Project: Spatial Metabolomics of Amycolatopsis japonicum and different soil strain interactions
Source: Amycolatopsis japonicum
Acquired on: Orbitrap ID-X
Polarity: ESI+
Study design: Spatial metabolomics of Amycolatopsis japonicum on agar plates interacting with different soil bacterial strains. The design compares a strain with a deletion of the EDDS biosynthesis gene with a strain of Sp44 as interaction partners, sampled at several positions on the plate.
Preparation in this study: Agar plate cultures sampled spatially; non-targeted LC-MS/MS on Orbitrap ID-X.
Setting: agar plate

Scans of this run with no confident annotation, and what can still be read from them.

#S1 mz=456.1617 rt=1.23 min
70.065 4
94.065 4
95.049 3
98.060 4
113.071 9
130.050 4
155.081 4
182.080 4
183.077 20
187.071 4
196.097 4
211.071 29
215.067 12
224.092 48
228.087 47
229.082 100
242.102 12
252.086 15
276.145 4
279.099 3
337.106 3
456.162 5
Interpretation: Candidate ion formulas, none certain: C19H26N3O10+ (97% of fragment height). Top candidate: [M+H]+ of C19H25N3O10. Under C19H26N3O10+: fragment formulas: 276.145 C12H22NO6+, 252.086 C12H14NO5+, 242.102 C11H16NO5+, 229.082 C9H13N2O5+, 228.087 C10H14NO5+, 224.092 C11H14NO4+, 215.067 C8H11N2O5+, 211.071 C9H11N2O4+, 196.097 C10H14NO3+, 183.077 C8H11N2O3+, 113.071 C5H9N2O+, 70.065 C4H8N+.

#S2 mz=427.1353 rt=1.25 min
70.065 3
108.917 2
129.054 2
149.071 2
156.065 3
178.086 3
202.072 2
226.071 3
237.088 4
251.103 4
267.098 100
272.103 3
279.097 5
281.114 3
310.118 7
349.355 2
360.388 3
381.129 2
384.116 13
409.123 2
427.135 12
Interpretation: Unknown.

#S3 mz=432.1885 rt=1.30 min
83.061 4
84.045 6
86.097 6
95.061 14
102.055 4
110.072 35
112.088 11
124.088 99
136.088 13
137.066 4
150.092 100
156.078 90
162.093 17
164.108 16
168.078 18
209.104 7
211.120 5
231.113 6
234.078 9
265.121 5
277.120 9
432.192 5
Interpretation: Fragments with one fitting formula: 95.061 C5H7N2+, 86.097 C5H12N+.

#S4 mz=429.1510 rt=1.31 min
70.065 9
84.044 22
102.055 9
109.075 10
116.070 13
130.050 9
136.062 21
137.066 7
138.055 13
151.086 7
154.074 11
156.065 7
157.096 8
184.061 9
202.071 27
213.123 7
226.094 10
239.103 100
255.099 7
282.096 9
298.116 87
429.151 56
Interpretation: Fragments with one fitting formula: 156.065 C7H10NO3+, 138.055 C7H8NO2+, 136.062 C5H6N5+, 130.050 C5H8NO3+, 116.070 C5H10NO2+, 109.075 C6H9N2+, 102.055 C4H8NO2+, 84.044 C4H6NO+, 70.065 C4H8N+. Often a marker: 136.062 (protonated adenine), 84.044 (glutamate or glutamine fragment); isomers are possible. Candidate ion formulas, none certain: C18H25N2O10+ (87% of fragment height).

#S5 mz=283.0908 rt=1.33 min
60.044 5 C2H6NO+
83.049 5 C5H7O+
84.044 5 C4H6NO+
85.028 3
97.028 6 C5H5O2+
98.060 3
101.059 6 C5H9O2+
108.044 4
109.076 100 C6H9N2+
111.044 6 C6H7O2+
126.055 5 C6H8NO2+
129.054 8 C6H9O3+
135.092 4 C8H11N2+
139.039 3
150.055 8 C8H8NO2+
152.032 4
154.049 5 C7H8NO3+
172.061 5 C7H10NO4+
194.042 9 C7H9NNaO4+
212.053 25 C7H11NNaO5+
237.087 5
283.091 12 C10H16N2NaO6+ precursor
Interpretation: Ion C10H16N2NaO6+, likely [M+Na]+ of C10H16N2O6; structure open. This ion alone may not settle the call. Confidence 0.89.

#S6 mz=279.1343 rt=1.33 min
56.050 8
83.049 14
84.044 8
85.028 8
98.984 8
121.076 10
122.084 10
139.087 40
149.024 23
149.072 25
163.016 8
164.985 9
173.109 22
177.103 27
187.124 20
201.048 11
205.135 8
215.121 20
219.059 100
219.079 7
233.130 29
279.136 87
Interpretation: Fragments with one fitting formula: 121.076 C7H9N2+, 85.028 C4H5O2+, 84.044 C4H6NO+, 83.049 C5H7O+, 56.050 C3H6N+.

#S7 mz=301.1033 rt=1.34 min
70.065 21 C4H8N+
84.044 31 C4H6NO+
84.081 100 C5H10N+
85.028 10 C4H5O2+
85.084 54
98.060 13 C5H8NO+
102.055 12 C4H8NO2+
108.045 10 C6H6NO+
110.060 13 C6H8NO+
116.071 19 C5H10NO2+
126.055 17 C6H8NO2+
126.091 12 C7H12NO+
130.050 9 C5H8NO3+
138.054 15 C7H8NO2+
154.050 9 C7H8NO3+
158.081 10 C7H12NO3+
172.098 11
184.061 9 C8H10NO4+
209.093 16
237.088 10
255.098 29 C11H15N2O5+
301.104 16 C12H17N2O7+ precursor
Interpretation: Ion C12H17N2O7+, likely [M+H]+ of C12H16N2O7; structure open. Confidence 0.82.

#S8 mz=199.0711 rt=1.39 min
55.054 14 C4H7+
70.065 47 C4H8N+
72.044 10 C3H6NO+
72.081 17
74.096 83
78.033 12 C5H4N+
81.045 14 C4H5N2+
84.081 18 C5H10N+
92.049 26 C6H6N+
95.060 12 C5H7N2+
100.076 16 C5H10NO+
107.060 49 C6H7N2+
112.075 10 C6H10NO+
120.044 93 C7H6NO+
135.055 46 C7H7N2O+
135.092 17
139.050 11 C6H7N2O2+
151.087 15
153.066 50 C7H9N2O2+
163.050 11 C8H7N2O2+
163.086 19
181.061 100 C8H9N2O3+
Interpretation: Ion formula probably C8H11N2O4+. Confidence 0.77.

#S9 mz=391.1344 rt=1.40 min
71.049 11 C4H7O+
84.044 16 C4H6NO+
87.901 6
100.039 9 C4H6NO2+
102.055 6 C4H8NO2+
114.055 10 C5H8NO2+
123.947 6
128.070 7 C6H10NO2+
130.050 16 C5H8NO3+
132.066 6 C5H10NO3+
142.049 10 C6H8NO3+
148.060 7 C5H10NO4+
149.023 100 C8H5O3+
152.071 8 C8H10NO2+
160.060 50 C6H10NO4+
203.103 13 C8H15N2O4+
210.839 6
258.097 10 C11H16NO6+
293.099 29
391.129 9
Interpretation: Ion formula probably C15H23N2O10+. Confidence 0.51.

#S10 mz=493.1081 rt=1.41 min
74.101 4
120.066 12 C4H10NO3+ from *NC(C(=O)O)C(C)O
136.062 93 C5H6N5+ protonated adenine
162.041 100 C6H4N5O+
281.100 87
Interpretation: Likely N(6)-threonylcarbamoyladenine 5'-monophosphate, CC(O)C(NC(=O)Nc1ncnc2c1ncn2C1OC(COP(=O)(O)O)C(O)C1O)C(=O)O (C15H21N6O11P, [M+H]+). Confidence 0.77.
Structure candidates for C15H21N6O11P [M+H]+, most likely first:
  0.77 N(6)-threonylcarbamoyladenine 5'-monophosphate, CC(O)C(NC(=O)Nc1ncnc2c1ncn2C1OC(COP(=O)(O)O)C(O)C1O)C(=O)O
  0.23 none of these

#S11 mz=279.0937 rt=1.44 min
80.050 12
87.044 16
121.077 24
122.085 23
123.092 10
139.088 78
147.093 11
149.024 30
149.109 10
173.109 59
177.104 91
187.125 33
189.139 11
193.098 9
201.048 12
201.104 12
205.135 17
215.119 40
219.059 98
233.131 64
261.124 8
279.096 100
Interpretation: Fragments with one fitting formula: 87.044 C4H7O2+, 80.050 C5H6N+.

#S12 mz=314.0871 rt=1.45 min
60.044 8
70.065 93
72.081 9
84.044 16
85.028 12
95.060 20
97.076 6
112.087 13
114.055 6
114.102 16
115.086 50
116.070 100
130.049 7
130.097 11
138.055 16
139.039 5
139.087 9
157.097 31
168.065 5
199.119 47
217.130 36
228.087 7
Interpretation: Losses from the precursor: C6H8O6 to 138.055. Fragments with one fitting formula: 139.087 C7H11N2O+, 139.039 C7H7O3+, 138.055 C7H8NO2+, 130.097 C5H12N3O+, 130.049 C5H8NO3+, 116.070 C5H10NO2+, 114.055 C5H8NO2+, 112.087 C5H10N3+, 97.076 C5H9N2+, 95.060 C5H7N2+, 85.028 C4H5O2+, 84.044 C4H6NO+, 72.081 C4H10N+, 70.065 C4H8N+, 60.044 C2H6NO+. Often a marker: 84.044 (glutamate or glutamine fragment), 70.065 (proline immonium); isomers are possible.

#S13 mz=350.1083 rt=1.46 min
68.049 20 C4H6N+
80.880 4
84.044 53 C4H6NO+
85.028 5 C4H5O2+
87.044 38 C4H7O2+
90.055 6 C3H8NO2+
96.044 9 C5H6NO+
100.039 5 C4H6NO2+
102.055 7 C4H8NO2+
114.055 100 C5H8NO2+
127.039 8 C6H7O3+
130.050 4 C5H8NO3+
132.065 4 C5H10NO3+
135.092 65
142.050 84 C6H8NO3+
160.060 69 C6H10NO4+
170.043 6
206.066 20 C7H12NO6+
218.823 4
219.098 8
221.129 77
325.748 4
Interpretation: Ion C13H20NO10+, likely [M+H]+ of C13H19NO10; structure open. This scan alone may not settle the call. Confidence 0.83.

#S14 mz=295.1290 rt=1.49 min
57.033 14 C3H5O+
68.049 5 C4H6N+
70.065 4 C4H8N+
84.044 13 C4H6NO+
85.028 98 C4H5O2+
94.065 4 C6H8N+
110.060 4 C6H8NO+
110.071 3
114.055 9 C5H8NO2+
122.060 32 C7H8NO+
130.050 4 C5H8NO3+
131.034 8 C5H7O4+
136.062 5
140.034 57 C6H6NO3+
140.071 3
142.050 4
144.121 7
168.029 100 C7H6NO4+
178.073 15 C9H10N2O2+•
206.081 6 C11H12NO3+
252.087 28 C12H14NO5+
275.750 3
Interpretation: Ion C14H19N2O5+, likely [M+H]+ of C14H18N2O5; structure open. Confidence 0.72.
Structure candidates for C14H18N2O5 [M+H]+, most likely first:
  0.28 Cc1nc(C2CC2)oc1C(=O)N1CCOC(CC(=O)O)C1
  0.72 none of these

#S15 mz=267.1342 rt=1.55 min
67.055 3
70.066 3
81.045 4 C4H5N2+
81.070 3
84.045 3
87.044 100 C4H7O2+
95.086 5 C7H11+
96.045 4
110.060 6 C6H8NO+
113.964 4
120.082 3
122.072 7
123.080 21 C8H11O+
124.088 20
135.093 35
137.108 31
138.056 12
151.099 7
163.088 17
181.099 16
223.146 9
267.136 14 C13H19N2O4+ precursor
Interpretation: Ion C13H19N2O4+, likely [M+H]+ of C13H18N2O4; structure open. Likely class: Carboxylic acids and derivatives. This scan alone may not settle the call. Confidence 0.77.

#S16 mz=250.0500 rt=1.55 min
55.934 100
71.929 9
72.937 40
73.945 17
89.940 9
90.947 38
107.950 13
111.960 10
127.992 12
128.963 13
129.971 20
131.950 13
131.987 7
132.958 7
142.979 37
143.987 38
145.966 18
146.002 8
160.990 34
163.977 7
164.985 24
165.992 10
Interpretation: Reads as inorganic or metal-containing ion. Confidence 0.80.

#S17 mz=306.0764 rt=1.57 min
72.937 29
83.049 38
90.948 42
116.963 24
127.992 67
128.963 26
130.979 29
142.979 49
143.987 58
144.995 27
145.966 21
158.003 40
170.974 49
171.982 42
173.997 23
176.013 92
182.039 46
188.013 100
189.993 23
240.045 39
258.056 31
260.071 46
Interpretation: Reads as iron adduct ion (FeC12H21NO3Na+). Confidence 0.83.

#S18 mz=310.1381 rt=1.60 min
70.065 17 C4H8N+
84.044 10 C4H6NO+
85.028 5 C4H5O2+
86.097 4 C5H12N+
88.114 4
98.060 6 C5H8NO+
116.071 4 C5H10NO2+
123.044 8 C7H7O2+
128.071 4 C6H10NO2+
130.050 4 C5H8NO3+
130.986 4
135.068 9
136.075 5 C8H10NO+
140.032 13 C4H7NNaO3+
165.054 4 C9H9O3+
165.100 100 C7H14N2NaO+
166.084 11 C7H13NNaO2+
211.106 9 C8H16N2NaO3+
213.125 4
246.077 6
264.126 6
310.139 14 C12H21N3NaO5+ precursor
Interpretation: Ion C12H21N3NaO5+, likely [M+Na]+ of C12H21N3O5; structure open. Confidence 0.90.
Structure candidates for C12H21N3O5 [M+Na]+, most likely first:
  0.19 CC(=O)NCCCCC(NC(=O)CNC(C)=O)C(=O)O (in silico)
  0.81 none of these

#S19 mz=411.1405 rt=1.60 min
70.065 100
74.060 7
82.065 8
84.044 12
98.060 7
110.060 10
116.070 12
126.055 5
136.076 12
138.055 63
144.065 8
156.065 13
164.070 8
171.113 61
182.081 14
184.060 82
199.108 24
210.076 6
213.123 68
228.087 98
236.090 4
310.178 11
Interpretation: Candidate ion formulas, none certain: C18H23N2O9+ (97% of fragment height); C19H27N2O4S2+ (97% of fragment height). Top candidate: [M+H]+ of C18H22N2O9. Under C18H23N2O9+: assigned ions: 236.090 C12H14NO4+, 228.087 C10H14NO5+, 213.123 C10H17N2O3+, 210.076 C10H12NO4+, 199.108 C9H15N2O3+, 184.060 C8H10NO4+, 182.081 C9H12NO3+, 171.113 C8H15N2O2+, 164.070 C9H10NO2+, 156.065 C7H10NO3+, 144.065 C6H10NO3+, 138.055 C7H8NO2+, 136.076 C8H10NO+, 126.055 C6H8NO2+, 116.070 C5H10NO2+, 110.060 C6H8NO+, 98.060 C5H8NO+, 84.044 C4H6NO+, 82.065 C5H8N+, 74.060 C3H8NO+, 70.065 C4H8N+.

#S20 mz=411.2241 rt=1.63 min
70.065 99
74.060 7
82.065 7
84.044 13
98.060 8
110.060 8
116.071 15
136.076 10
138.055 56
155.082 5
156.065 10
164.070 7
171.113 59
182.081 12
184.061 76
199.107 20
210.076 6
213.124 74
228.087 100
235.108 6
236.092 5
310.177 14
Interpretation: Fragments with one fitting formula: 171.113 C8H15N2O2+, 156.065 C7H10NO3+, 138.055 C7H8NO2+, 136.076 C8H10NO+, 116.071 C5H10NO2+, 110.060 C6H8NO+, 98.060 C5H8NO+, 84.044 C4H6NO+, 82.065 C5H8N+, 74.060 C3H8NO+, 70.065 C4H8N+. Often a marker: 70.065 (proline immonium); isomers are possible. Candidate ion formulas, none certain: C19H31N4O6+ (100% of fragment height).

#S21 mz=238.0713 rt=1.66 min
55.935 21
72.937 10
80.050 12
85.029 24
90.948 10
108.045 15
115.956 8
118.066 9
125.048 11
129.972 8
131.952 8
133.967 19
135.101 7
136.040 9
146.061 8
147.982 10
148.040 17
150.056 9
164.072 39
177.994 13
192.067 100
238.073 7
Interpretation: The ion is C11H12NO5+. This scan alone may not settle the call.

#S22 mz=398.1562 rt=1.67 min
70.065 5 C4H8N+
72.081 4 C4H10N+
84.044 10 C4H6NO+
108.081 6 C7H10N+
145.076 14 C9H9N2+
156.065 8 C7H10NO3+
159.092 5 C10H11N2+
177.103 10 C10H13N2O+
187.087 6 C11H11N2O+
197.821 4
205.097 72 C11H13N2O2+
207.113 19 C11H15N2O2+
223.107 10 C11H15N2O3+
233.092 100 C12H13N2O3+
251.103 89 C12H15N2O4+
269.112 6
380.149 8
398.155 5 C17H24N3O8+ precursor
Interpretation: Ion C17H24N3O8+, likely [M+H]+ of C17H23N3O8; structure open. Confidence 0.80.
